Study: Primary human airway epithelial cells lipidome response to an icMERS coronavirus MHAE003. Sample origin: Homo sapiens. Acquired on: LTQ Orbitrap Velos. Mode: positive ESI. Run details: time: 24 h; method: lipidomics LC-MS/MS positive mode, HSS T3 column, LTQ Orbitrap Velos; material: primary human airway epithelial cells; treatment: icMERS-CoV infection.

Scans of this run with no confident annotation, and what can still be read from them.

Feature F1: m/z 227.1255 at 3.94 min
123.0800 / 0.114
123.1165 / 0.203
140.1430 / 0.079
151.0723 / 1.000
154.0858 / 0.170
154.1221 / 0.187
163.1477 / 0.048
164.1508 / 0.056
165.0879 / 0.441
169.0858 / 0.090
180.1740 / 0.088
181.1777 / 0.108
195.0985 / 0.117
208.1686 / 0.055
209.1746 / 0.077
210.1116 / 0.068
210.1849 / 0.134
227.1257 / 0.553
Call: Tentative composition C12H19O4+. This spectrum alone may not be enough to confirm it.

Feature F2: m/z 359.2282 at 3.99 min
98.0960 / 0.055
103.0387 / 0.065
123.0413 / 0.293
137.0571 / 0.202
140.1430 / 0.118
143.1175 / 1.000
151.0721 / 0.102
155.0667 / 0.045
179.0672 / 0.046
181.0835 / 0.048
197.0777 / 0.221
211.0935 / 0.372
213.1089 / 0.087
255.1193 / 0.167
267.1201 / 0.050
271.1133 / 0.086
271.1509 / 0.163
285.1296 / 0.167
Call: Small ions: 140.1430 C9H18N+, 103.0387 C4H7O3+, 98.0960 C6H12N+. Formula candidates: C16H31N4O5+, score 0.08. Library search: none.

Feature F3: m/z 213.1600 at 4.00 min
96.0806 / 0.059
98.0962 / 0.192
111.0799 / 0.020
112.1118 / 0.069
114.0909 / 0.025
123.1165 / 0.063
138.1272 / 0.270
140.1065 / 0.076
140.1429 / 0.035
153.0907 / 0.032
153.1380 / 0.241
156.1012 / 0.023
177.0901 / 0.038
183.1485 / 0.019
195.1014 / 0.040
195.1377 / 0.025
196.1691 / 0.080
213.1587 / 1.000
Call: Tentative composition C11H21N2O2+.
Annotated peaks: m/z 96.0806 C6H10N+ | m/z 98.0962 C6H12N+ | m/z 111.0799 C7H11O+ | m/z 112.1118 C7H14N+ | m/z 114.0909 C6H12NO+ | m/z 123.1165 C9H15+ | m/z 138.1272 C9H16N+ | m/z 140.1065 C8H14NO+ | m/z 140.1429 C9H18N+ | m/z 153.0907 C9H13O2+ | m/z 153.1380 C9H17N2+ | m/z 156.1012 C8H14NO2+ | m/z 183.1485 C10H19N2O+ | m/z 213.1587 precursor

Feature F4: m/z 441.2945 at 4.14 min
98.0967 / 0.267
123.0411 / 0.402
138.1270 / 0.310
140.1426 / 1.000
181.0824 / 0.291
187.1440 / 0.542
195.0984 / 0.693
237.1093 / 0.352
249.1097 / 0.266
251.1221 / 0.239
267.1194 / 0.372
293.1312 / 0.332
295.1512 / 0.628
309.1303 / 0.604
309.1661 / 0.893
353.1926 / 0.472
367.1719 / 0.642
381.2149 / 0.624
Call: Small ions: 140.1426 C9H18N+, 138.1270 C9H16N+, 98.0967 C6H12N+. No formula scored well. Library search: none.

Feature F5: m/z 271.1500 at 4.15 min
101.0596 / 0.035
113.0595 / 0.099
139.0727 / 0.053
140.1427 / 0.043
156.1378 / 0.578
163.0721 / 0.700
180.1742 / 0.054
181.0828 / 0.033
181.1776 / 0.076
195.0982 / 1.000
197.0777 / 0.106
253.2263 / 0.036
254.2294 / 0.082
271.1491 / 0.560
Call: No formula scored well. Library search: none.

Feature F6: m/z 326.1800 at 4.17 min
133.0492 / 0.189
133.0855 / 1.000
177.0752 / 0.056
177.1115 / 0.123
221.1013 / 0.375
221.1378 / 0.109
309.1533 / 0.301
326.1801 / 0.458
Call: [M+NH4]+ of C13H24O8; best candidate, uncertain: 1,3,6,9,12,15,18-heptaoxacycloicosan-2-one, O=C1OCCOCCOCCOCCOCCOCCO1.
Annotated peaks: m/z 133.0492 C5H9O4+ | m/z 133.0855 C6H13O3+ | m/z 177.0752 C7H13O5+ | m/z 177.1115 C8H17O4+ | m/z 221.1013 C9H17O6+ | m/z 221.1378 C10H21O5+ | m/z 309.1533 C13H25O8+ | m/z 326.1801 precursor
Chance of each structure for C13H24O8 [M+NH4]+: 0.70 1,3,6,9,12,15,18-heptaoxacycloicosan-2-one, O=C1OCCOCCOCCOCCOCCOCCO1 | 0.05 1,4,7,10,13,16-hexaoxacyclooctadecane-2-carboxylic acid, O=C(O)C1COCCOCCOCCOCCOCCO1 | 0.25 none of these

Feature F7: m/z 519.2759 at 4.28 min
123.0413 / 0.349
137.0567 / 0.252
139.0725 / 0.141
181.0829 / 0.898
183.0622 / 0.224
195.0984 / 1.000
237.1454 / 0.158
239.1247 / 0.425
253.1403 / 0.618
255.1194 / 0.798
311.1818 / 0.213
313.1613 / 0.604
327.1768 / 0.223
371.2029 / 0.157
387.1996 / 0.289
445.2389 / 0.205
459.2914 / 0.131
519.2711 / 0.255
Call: Formula candidates: C23H44NaO11+, score 0.14. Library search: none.

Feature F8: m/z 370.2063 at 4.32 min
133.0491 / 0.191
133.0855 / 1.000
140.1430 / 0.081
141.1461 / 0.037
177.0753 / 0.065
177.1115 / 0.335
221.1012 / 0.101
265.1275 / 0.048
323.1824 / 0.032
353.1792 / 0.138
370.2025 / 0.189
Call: Precursor loses NH3 to 353.1792. Formula candidates: C15H32NO9+, score 0.75. Under C15H32NO9+: assigned ions: 353.1792 C15H29O9+, 265.1275 C11H21O7+, 221.1012 C9H17O6+, 177.1115 C8H17O4+, 177.0753 C7H13O5+, 133.0855 C6H13O3+, 133.0491 C5H9O4+. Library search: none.

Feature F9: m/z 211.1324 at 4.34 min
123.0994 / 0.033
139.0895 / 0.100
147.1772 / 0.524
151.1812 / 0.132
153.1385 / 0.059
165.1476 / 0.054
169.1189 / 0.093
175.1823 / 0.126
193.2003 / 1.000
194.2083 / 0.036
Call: Ion formula C12H19O3+; adduct and structure open. This scan alone may not settle the call. Much of the strong signal is not assigned to this ion.

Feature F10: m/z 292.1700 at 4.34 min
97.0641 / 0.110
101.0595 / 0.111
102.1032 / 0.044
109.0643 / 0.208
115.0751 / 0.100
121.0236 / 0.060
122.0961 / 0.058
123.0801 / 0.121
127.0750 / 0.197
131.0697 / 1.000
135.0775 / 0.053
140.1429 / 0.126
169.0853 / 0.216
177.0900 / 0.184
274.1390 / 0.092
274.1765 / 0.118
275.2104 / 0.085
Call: Small ions: 140.1429 C9H18N+, 122.0961 C8H12N+. No formula scored well. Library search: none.

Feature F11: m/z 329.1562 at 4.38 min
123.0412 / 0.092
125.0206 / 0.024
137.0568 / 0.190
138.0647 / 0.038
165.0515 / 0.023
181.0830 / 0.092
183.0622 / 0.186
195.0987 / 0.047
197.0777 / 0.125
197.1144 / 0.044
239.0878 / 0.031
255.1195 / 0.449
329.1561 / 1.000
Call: Formula candidates: C14H26NaO7+, score 0.15. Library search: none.

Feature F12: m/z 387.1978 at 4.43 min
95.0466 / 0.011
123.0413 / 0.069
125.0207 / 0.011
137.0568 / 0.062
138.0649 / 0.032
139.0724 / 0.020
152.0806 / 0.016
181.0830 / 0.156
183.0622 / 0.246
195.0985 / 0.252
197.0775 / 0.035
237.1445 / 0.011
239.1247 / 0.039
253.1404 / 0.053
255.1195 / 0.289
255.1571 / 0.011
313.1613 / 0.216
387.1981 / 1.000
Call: Ion C17H32NaO8+, likely [M+Na]+ of C17H32O8; structure open.
Annotated peaks: m/z 123.0413 C5H8NaO2+ | m/z 137.0568 C6H10NaO2+ | m/z 139.0724 C6H12NaO2+ | m/z 181.0830 C8H14NaO3+ | m/z 183.0622 C7H12NaO4+ | m/z 195.0985 C9H16NaO3+ | m/z 197.0775 C8H14NaO4+ | m/z 239.1247 C11H20NaO4+ | m/z 253.1404 C12H22NaO4+ | m/z 255.1195 C11H20NaO5+ | m/z 313.1613 C14H26NaO6+ | m/z 387.1981 precursor

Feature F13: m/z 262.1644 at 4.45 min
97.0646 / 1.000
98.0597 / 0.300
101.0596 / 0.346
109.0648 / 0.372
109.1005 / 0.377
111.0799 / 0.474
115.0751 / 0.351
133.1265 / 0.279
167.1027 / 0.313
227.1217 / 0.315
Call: Tentative composition C12H24NO5+. This spectrum alone may not be enough to confirm it.
Annotated peaks: m/z 97.0646 C6H9O+ | m/z 98.0597 C5H8NO+ | m/z 101.0596 C5H9O2+ | m/z 109.0648 C7H9O+ | m/z 109.1005 C8H13+ | m/z 111.0799 C7H11O+ | m/z 115.0751 C6H11O2+

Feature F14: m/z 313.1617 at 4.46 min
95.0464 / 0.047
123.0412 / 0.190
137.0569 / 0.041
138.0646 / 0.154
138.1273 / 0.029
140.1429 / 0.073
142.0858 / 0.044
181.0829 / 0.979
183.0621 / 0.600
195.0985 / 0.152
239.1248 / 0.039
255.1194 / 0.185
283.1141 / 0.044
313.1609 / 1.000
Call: Ion C14H26NaO6+, likely [M+Na]+ of C14H26O6; structure open.
Annotated peaks: m/z 95.0464 C4H8NaO+ | m/z 123.0412 C5H8NaO2+ | m/z 137.0569 C6H10NaO2+ | m/z 181.0829 C8H14NaO3+ | m/z 183.0621 C7H12NaO4+ | m/z 195.0985 C9H16NaO3+ | m/z 239.1248 C11H20NaO4+ | m/z 255.1194 C11H20NaO5+ | m/z 283.1141 C12H20NaO6+ | m/z 313.1609 precursor

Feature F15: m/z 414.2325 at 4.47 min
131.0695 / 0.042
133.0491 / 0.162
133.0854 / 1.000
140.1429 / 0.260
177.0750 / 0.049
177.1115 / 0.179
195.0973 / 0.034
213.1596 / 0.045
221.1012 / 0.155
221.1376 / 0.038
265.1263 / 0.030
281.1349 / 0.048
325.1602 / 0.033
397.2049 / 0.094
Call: Small ions: 140.1429 C9H18N+. No formula scored well. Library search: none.

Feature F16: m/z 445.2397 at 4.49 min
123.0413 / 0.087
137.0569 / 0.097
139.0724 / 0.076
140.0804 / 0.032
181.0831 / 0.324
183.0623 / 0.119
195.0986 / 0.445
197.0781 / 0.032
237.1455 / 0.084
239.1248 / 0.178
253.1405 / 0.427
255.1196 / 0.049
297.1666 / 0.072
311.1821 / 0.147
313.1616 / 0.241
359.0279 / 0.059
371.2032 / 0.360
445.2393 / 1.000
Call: Tentative composition C20H38NaO9+.
Annotated peaks: m/z 123.0413 C5H8NaO2+ | m/z 137.0569 C6H10NaO2+ | m/z 139.0724 C6H12NaO2+ | m/z 181.0831 C8H14NaO3+ | m/z 183.0623 C7H12NaO4+ | m/z 195.0986 C9H16NaO3+ | m/z 197.0781 C8H14NaO4+ | m/z 237.1455 C12H22NaO3+ | m/z 239.1248 C11H20NaO4+ | m/z 253.1405 C12H22NaO4+ | m/z 255.1196 C11H20NaO5+ | m/z 297.1666 C14H26NaO5+ | m/z 311.1821 C15H28NaO5+ | m/z 313.1616 C14H26NaO6+ | m/z 445.2393 precursor

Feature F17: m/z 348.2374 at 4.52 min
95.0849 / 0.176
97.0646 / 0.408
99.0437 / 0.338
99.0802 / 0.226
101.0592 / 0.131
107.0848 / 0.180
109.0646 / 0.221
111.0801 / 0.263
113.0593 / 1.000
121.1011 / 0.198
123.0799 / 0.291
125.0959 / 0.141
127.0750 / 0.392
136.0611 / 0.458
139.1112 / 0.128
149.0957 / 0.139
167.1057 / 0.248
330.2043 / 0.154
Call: Tentative composition C17H34NO6+.
Annotated peaks: m/z 95.0849 C7H11+ | m/z 97.0646 C6H9O+ | m/z 99.0437 C5H7O2+ | m/z 99.0802 C6H11O+ | m/z 101.0592 C5H9O2+ | m/z 107.0848 C8H11+ | m/z 109.0646 C7H9O+ | m/z 111.0801 C7H11O+ | m/z 113.0593 C6H9O2+ | m/z 121.1011 C9H13+ | m/z 123.0799 C8H11O+ | m/z 125.0959 C8H13O+ | m/z 127.0750 C7H11O2+ | m/z 136.0611 C4H10NO4+ | m/z 139.1112 C9H15O+ | m/z 149.0957 C10H13O+ | m/z 167.1057 C10H15O2+

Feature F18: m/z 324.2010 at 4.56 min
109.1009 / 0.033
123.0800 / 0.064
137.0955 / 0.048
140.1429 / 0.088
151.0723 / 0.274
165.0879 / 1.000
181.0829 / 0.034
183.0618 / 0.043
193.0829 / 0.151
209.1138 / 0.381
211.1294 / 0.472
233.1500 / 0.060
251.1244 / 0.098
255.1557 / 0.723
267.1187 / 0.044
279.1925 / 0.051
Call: Tentative composition C14H30NO7+. This spectrum alone may not be enough to confirm it. Much of the strong signal is not assigned to this ion.

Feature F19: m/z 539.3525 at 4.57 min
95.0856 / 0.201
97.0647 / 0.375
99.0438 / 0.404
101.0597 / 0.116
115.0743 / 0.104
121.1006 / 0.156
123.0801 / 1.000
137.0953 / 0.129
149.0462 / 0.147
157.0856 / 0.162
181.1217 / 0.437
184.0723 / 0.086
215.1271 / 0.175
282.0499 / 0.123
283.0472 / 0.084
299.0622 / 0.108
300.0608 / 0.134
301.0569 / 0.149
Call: Small ions: 121.1006 C9H13+, 95.0856 C7H11+. No formula scored well. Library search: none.

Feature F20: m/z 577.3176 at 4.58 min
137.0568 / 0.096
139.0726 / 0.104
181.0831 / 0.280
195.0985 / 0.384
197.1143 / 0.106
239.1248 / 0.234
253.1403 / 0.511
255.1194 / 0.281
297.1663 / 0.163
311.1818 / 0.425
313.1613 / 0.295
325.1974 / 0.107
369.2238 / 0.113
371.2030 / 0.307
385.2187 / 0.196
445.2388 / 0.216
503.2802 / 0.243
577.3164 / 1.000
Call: Formula candidates: C26H50NaO12+, score 0.13. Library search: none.

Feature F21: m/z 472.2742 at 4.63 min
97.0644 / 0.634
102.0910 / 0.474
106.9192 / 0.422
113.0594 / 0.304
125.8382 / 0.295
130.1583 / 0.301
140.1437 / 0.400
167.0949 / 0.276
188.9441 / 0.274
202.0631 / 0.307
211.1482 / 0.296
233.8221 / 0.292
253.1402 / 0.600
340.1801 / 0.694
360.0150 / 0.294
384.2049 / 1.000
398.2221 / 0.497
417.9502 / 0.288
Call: Small ions: 140.1437 C9H18N+, 130.1583 C8H20N+. No formula scored well. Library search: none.

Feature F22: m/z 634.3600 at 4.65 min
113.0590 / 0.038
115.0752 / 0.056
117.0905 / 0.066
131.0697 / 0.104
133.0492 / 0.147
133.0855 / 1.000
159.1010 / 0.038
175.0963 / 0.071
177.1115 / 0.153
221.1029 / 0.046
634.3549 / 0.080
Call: Ion C27H56NO15+, likely [M+NH4]+ of C27H52O15; structure open.
Annotated peaks: m/z 115.0752 C6H11O2+ | m/z 117.0905 C6H13O2+ | m/z 131.0697 C6H11O3+ | m/z 133.0492 C5H9O4+ | m/z 133.0855 C6H13O3+ | m/z 175.0963 C8H15O4+ | m/z 177.1115 C8H17O4+ | m/z 221.1029 C9H17O6+
Chance of each structure for C27H52O15 [M+NH4]+: 0.09 C=COCCOCCOCCOCCOCCOCCOCCOCCOCCOCCOCCOCCOC(=O)O (in silico) | 0.03 CC(=O)OCCOCCOCCOCCOCCOCCOCCOCCOCCOCCOCCOCCC(=O)O | 0.03 C=COC(=O)OCCOCCOCCOCCOCCOCCOCCOCCOCCOCCOCCOCCO (in silico) | 0.85 none of these

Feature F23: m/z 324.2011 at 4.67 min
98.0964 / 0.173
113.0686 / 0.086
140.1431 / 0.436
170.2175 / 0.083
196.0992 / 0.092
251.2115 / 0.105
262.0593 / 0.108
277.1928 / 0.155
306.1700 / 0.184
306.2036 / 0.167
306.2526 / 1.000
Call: Small ions: 140.1431 C9H18N+, 98.0964 C6H12N+. No formula scored well. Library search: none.

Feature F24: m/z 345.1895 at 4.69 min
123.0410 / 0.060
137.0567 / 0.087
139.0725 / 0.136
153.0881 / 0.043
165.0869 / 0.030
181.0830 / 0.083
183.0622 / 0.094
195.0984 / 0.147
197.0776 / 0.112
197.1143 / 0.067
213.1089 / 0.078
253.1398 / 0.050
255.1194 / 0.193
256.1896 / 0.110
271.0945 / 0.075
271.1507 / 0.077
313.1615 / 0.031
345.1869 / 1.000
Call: No formula scored well. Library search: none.

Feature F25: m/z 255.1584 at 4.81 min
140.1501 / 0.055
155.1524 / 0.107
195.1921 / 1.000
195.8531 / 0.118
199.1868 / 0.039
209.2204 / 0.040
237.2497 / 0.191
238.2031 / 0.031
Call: Ion formula C14H23O4+; adduct and structure open. This scan alone may not settle the call. Much of the strong signal is not assigned to this ion.
